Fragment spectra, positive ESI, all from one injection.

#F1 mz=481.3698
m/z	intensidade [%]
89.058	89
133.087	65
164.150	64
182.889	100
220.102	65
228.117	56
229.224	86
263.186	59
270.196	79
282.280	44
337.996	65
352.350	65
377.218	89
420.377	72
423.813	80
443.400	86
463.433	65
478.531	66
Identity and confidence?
Tentative composition C30H50NaO3+. This ion alone may not settle the call. Observed at 8.0 min.

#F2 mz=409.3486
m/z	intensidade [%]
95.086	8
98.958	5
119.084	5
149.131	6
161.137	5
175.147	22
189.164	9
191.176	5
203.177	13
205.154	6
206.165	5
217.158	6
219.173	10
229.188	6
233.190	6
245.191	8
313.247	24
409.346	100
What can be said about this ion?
Tentative composition C29H45O+. A better scan would help confirm this. Observed at 7.8 min.

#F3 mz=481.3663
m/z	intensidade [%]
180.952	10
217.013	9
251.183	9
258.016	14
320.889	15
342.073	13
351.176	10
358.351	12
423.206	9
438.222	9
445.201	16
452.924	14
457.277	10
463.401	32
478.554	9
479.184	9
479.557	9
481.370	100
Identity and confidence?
Tentative composition C30H50NaO3+. This ion alone may not settle the call. Observed at 8.0 min.

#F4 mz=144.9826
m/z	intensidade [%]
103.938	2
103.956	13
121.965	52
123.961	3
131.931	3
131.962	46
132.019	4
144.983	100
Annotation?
Tentative composition C5H2N2NaS+. A better scan would help confirm this. Some main peaks are unassigned, so the spectrum may be mixed. Observed at 8.6 min.

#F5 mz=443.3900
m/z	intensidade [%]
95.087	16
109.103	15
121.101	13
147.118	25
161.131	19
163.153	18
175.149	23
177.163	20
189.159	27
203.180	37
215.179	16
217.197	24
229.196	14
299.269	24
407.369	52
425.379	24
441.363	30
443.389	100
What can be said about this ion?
C30H51O2+; most likely C30H50O2 as [M+H]+. No structure assigned. (p = 0.83). Observed at 8.1 min.
Peaks:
  m/z 95.087 C7H11+
  m/z 109.103 C8H13+
  m/z 121.101 C9H13+
  m/z 147.118 C11H15+
  m/z 161.131 C12H17+
  m/z 175.149 C13H19+
  m/z 177.163 C13H21+
  m/z 203.180 C15H23+
  m/z 215.179 C16H23+
  m/z 217.197 C16H25+
  m/z 229.196 C17H25+
  m/z 407.369 C30H47+
  m/z 425.379 C30H49O+
  m/z 443.389 C30H51O2+ (precursor)
Structure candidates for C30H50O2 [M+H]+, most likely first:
  7% Arnidiol, C=C1CCC2(C)C(O)CC3(C)C(CCC4C5(C)CCC(O)C(C)(C)C5CCC43C)C2C1C
  5% 3-epi-glochidiol, C=C(C)C1CCC2(C)CCC3(C)C(CCC4C5(C)C(O)CC(O)C(C)(C)C5CCC43C)C12
  3% Lup-20(29)-ene-2alpha,3beta-diol, C=C(C)C1CCC2(C)CCC3(C)C(CCC4C5(C)CC(O)C(O)C(C)(C)C5CCC43C)C12
  85% not listed

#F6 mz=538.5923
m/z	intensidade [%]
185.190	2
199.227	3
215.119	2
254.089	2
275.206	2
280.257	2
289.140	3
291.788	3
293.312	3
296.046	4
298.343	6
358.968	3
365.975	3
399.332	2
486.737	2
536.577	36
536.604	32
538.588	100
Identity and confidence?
Tentative composition C36H76NO+. Observed at 8.2 min.

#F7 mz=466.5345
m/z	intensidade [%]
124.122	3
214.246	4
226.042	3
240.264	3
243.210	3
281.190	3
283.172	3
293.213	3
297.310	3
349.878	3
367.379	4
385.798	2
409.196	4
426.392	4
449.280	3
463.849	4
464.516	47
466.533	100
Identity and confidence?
Tentative composition C32H68N+. A better scan would help confirm this. Observed at 8.1 min.

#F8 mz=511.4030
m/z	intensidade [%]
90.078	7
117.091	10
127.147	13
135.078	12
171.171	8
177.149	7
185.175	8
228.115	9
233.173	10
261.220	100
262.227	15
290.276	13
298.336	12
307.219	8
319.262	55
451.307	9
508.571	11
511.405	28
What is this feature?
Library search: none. Formula: undetermined. Fragments with one fitting formula: 127.147 C9H19+. Observed at 8.0 min.

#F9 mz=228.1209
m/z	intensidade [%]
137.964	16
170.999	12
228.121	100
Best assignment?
Tentative composition C9H19NNaO4+. This ion alone may not settle the call. Observed at 8.0 min.

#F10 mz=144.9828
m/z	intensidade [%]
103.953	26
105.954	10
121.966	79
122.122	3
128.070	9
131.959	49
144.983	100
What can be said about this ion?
Tentative composition C5H2N2NaS+. A better scan would help confirm this. Some main peaks are unassigned, so the spectrum may be mixed. Observed at 8.0 min.

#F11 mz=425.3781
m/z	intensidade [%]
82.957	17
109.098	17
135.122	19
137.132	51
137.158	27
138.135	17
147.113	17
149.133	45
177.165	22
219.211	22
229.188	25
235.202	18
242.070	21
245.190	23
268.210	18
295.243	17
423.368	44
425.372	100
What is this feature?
Tentative composition C30H49O+. Observed at 8.2 min.

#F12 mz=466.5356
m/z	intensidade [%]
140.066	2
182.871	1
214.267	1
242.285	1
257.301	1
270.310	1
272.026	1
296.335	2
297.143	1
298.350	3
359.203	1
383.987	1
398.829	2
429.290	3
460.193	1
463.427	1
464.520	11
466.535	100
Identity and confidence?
Tentative composition C32H68N+. A better scan would help confirm this. Observed at 8.2 min.

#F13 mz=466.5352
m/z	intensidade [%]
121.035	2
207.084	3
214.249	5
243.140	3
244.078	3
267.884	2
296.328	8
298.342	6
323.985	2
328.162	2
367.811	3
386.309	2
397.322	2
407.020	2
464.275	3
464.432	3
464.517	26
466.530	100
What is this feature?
Tentative composition C32H68N+. Observed at 8.0 min.

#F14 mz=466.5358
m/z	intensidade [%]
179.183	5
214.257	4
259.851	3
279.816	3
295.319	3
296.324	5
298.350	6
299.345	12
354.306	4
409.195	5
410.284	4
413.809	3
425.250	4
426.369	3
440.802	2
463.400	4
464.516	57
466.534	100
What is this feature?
Tentative composition C32H68N+. A better scan would help confirm this. Observed at 8.0 min.

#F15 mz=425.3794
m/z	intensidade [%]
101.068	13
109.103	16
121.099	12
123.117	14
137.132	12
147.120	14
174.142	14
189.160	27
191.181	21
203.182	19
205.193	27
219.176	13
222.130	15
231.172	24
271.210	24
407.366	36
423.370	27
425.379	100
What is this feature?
Tentative composition C30H49O+. Observed at 8.2 min.

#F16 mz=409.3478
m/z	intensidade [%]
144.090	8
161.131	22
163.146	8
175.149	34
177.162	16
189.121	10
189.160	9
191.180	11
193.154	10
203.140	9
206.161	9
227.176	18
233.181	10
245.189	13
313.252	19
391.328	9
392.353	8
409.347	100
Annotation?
Tentative composition C29H45O+. A better scan would help confirm this. Observed at 7.8 min.

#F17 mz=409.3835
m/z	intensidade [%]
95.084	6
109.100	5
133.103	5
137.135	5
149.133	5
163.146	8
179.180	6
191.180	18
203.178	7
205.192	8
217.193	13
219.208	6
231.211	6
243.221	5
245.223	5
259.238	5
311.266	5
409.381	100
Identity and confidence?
Tentative composition C30H49+. (p = 0.81). Observed at 7.9 min.
Peaks:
  m/z 95.084 C7H11+
  m/z 109.100 C8H13+
  m/z 133.103 C10H13+
  m/z 149.133 C11H17+
  m/z 163.146 C12H19+
  m/z 179.180 C13H23+
  m/z 191.180 C14H23+
  m/z 203.178 C15H23+
  m/z 205.192 C15H25+
  m/z 217.193 C16H25+
  m/z 219.208 C16H27+
  m/z 231.211 C17H27+
  m/z 245.223 C18H29+
  m/z 409.381 C30H49+ (precursor)

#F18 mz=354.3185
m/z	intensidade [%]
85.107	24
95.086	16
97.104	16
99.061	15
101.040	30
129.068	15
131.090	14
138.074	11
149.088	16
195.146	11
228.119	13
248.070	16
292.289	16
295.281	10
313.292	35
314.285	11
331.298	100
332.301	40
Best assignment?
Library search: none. Formula: undetermined. Fragments with one fitting formula: 95.086 C7H11+. Observed at 7.7 min.

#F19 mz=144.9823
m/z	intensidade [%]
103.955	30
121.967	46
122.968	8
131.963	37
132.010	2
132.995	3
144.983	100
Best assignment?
Tentative composition C5H2N2NaS+. A better scan would help confirm this. Some main peaks are unassigned, so the spectrum may be mixed. Observed at 8.5 min.

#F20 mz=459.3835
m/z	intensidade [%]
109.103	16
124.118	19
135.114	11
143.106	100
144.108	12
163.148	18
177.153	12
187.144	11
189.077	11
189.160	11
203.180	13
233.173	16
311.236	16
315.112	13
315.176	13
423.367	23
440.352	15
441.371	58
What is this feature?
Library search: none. Formula candidates: C25H51N2O5+ (59% of fragment height). Losses from the precursor: H2O to 441.371. Observed at 8.0 min.

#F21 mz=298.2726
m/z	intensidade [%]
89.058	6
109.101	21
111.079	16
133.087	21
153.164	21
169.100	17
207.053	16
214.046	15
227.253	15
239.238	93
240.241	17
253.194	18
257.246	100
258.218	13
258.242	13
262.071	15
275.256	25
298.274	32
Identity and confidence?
Tentative composition C18H36NO2+. (p = 0.71). Observed at 7.7 min.
Peaks:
  m/z 109.101 C8H13+
  m/z 111.079 C7H11O+
  m/z 153.164 C11H21+
  m/z 239.238 C16H31O+
  m/z 257.246 C16H33O2+
  m/z 258.242 C15H32NO2+
  m/z 298.274 C18H36NO2+ (precursor)

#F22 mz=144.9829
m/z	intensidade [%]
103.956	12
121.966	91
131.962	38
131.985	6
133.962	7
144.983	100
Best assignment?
Reads as chromium adduct ion (CrC2H7NO3+). (p = 0.86). Observed at 8.0 min.

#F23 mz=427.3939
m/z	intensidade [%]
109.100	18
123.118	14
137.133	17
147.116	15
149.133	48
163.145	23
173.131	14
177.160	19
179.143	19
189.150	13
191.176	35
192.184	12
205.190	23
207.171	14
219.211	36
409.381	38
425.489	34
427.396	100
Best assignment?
Ion formula C30H51O+; adduct and structure open. Observed at 7.8 min.

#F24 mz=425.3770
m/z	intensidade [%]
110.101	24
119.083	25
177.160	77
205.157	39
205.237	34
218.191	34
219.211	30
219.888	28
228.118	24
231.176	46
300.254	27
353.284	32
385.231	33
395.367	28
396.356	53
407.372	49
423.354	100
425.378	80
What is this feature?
Tentative composition C30H49O+. Observed at 8.1 min.

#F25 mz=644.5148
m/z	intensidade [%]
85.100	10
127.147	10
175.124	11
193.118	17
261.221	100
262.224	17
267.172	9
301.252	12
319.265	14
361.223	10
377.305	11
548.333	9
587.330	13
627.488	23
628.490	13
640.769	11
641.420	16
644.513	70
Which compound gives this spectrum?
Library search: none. Formula candidates: C35H70N3O7+ (78% of fragment height). Losses from the precursor: NH3 to 627.488. Fragments with one fitting formula: 127.147 C9H19+, 85.100 C6H13+. Observed at 8.3 min.

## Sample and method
Organism: Homo sapiens
Mass spectrometer: maXis
Study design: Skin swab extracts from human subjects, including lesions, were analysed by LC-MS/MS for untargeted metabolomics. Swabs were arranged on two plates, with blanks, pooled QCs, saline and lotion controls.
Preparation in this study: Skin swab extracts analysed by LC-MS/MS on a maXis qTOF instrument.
This injection: material: skin swab extract
Title: skin swabs
